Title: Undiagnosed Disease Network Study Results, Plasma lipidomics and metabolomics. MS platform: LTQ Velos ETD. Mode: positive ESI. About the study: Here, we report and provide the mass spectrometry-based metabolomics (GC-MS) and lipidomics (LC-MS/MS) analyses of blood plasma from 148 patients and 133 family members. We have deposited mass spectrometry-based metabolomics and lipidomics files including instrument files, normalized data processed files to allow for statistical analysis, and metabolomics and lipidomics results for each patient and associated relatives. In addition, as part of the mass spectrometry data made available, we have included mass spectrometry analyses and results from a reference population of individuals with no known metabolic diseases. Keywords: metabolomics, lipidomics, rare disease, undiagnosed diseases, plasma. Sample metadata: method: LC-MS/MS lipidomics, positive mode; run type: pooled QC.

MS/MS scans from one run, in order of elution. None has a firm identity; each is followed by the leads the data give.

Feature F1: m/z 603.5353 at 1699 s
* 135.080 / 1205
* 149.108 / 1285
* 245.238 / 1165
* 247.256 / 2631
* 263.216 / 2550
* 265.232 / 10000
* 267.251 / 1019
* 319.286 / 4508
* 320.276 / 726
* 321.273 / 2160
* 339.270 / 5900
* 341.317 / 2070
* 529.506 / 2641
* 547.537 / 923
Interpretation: The ion is C39H71O4+. This scan alone may not settle the call.

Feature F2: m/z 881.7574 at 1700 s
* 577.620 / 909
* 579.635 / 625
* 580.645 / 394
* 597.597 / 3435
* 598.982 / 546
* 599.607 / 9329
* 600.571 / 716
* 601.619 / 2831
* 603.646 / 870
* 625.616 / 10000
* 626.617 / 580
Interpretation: Likely formula C55H102O6 ([M+Na]+, ion C55H102NaO6+). This scan alone may not settle the call. Estimated probability 0.90.
Fragment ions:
  603.646 C42H83O+
  625.616 C40H81O4+

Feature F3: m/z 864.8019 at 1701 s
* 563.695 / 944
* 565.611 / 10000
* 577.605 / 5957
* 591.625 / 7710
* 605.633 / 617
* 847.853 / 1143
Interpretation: The ion is C54H106NO6+. This scan alone may not settle the call.

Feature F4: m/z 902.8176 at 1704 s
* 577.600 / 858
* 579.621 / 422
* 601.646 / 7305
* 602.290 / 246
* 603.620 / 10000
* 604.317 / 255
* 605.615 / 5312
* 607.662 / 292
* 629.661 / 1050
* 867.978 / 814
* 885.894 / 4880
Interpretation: Ion formula probably C57H108NO6+.

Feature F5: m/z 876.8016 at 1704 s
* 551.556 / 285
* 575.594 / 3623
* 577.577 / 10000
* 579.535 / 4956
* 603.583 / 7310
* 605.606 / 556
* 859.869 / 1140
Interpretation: The ion is C55H106NO6+. This scan alone may not settle the call.

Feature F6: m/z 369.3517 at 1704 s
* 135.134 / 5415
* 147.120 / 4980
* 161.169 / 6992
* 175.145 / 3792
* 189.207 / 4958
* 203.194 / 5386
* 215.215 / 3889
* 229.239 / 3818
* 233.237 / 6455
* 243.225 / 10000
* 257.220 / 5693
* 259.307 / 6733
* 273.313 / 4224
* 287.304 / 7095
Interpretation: The ion is C27H45+. This scan alone may not settle the call. Much of the strong signal is not assigned to this ion.

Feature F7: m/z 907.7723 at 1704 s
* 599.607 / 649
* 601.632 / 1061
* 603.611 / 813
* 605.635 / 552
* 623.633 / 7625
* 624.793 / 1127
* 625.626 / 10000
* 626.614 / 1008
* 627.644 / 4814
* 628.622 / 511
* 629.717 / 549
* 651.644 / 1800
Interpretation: Likely formula C57H104O6 ([M+Na]+, ion C57H104NaO6+). Likely class: Glycerolipids. This scan alone may not settle the call. Estimated probability 0.91.
Fragment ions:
  601.632 C42H81O+
  603.611 C41H79O2+
  623.633 C41H83O3+
  625.626 C42H82NaO+

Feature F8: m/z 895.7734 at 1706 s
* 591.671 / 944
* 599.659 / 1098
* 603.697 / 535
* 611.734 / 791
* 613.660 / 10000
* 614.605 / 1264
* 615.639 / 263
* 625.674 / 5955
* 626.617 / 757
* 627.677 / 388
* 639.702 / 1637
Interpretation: The ion is C56H104NaO6+. This scan alone may not settle the call.
